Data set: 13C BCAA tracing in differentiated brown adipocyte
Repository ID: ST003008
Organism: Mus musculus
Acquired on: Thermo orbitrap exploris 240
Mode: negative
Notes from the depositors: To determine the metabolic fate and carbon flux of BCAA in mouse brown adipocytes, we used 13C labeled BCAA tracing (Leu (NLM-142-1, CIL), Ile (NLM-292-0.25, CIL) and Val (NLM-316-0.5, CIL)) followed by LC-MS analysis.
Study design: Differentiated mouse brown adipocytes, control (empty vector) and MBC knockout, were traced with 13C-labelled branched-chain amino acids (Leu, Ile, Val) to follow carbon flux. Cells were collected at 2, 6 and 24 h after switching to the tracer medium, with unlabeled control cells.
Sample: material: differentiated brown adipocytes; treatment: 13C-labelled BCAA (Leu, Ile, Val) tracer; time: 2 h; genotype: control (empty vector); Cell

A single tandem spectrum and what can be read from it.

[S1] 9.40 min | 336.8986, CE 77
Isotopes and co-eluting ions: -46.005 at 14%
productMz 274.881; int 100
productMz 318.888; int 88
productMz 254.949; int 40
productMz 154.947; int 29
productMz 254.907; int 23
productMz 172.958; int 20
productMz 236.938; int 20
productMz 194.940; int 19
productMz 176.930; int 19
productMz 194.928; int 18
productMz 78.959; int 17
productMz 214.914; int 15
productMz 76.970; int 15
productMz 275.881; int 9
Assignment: Likely inorganic or metal-containing ion.
